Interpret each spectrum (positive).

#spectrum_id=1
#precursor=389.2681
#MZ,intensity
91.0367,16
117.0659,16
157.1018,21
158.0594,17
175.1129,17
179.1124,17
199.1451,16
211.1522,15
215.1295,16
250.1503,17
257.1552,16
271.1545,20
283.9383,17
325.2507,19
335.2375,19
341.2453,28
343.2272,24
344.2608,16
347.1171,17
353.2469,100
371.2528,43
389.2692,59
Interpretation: Likely formula C24H36O4 ([M+H]+, ion C24H37O4+). Some main peaks are unassigned, so the spectrum may be mixed. Retention time: 3.7 min.

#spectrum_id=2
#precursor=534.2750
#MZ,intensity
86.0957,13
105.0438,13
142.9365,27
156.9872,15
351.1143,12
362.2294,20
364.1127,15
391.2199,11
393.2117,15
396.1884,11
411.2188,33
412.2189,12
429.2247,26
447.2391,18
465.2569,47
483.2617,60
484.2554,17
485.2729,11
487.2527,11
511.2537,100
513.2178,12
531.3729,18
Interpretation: Fragments with one fitting formula: 86.0957 C5H12N+. Retention time: 5.0 min.

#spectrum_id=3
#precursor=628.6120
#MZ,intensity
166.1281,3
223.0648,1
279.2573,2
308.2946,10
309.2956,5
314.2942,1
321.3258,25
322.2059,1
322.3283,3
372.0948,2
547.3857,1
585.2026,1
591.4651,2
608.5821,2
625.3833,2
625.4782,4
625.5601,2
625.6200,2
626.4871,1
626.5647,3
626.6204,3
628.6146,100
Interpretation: Likely formula C41H78N3O ([M]+, ion C41H78N3O+). Retention time: 12.0 min.
Assigned peaks: 308.2946 = C20H38NO+; 321.3258 = C21H41N2+; 628.6146 = precursor
Chance of each structure for C41H78N3O [M]+: CCCCCCCCC=CCCCCCCCC(=O)NCC[N+]1(C)CCN=C1CCCCCCCC=CCCCCCCCC (0.48); CCCCCCCCCCCCCCCC=CC(=O)NCC[N+]1(C)CCN=C1C=CCCCCCCCCCCCCCCC (0.08); something else (0.44)

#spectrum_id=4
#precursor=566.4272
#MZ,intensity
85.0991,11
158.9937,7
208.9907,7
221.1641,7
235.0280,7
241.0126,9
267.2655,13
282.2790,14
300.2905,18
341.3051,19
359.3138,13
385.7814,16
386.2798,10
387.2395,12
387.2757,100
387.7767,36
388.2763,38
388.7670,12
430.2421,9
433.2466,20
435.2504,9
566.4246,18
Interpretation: Best ion formula, uncertain: C30H56N5O5+. This spectrum alone may not be enough to confirm it. Retention time: 10.7 min.
Assigned peaks: 221.1641 = C13H21N2O+; 282.2790 = C18H36NO+; 300.2905 = C18H38NO2+; 341.3051 = C21H41O3+; 359.3138 = C21H43O4+; 387.2757 = C24H37NO3+•; 566.4246 = precursor
Chance of each structure for C30H55N5O5 [M+H]+: O=C1CCCCCNC(=O)CCCCCNC(=O)CCCCCNC(=O)CCCCCNC(=O)CCCCCN1 (0.24); something else (0.76)

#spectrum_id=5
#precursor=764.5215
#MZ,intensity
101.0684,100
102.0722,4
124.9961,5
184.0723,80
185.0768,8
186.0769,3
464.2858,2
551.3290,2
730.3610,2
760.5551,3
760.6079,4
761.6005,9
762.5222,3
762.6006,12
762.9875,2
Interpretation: Composition C43H75NO8P+; not identified further. Retention time: 11.9 min.

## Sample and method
Organism or sample type: Mus musculus
Instrument: maXis
Health: NASH, HCC, no IgA
Strain: C57Bl/6
Treatment: high-fat diet
Material: feces
Extract: ethanol-water (9:1)
Antibiotics: none
Method: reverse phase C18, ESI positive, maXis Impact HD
Time: 11 months
Genotype: Iga knockout
Study: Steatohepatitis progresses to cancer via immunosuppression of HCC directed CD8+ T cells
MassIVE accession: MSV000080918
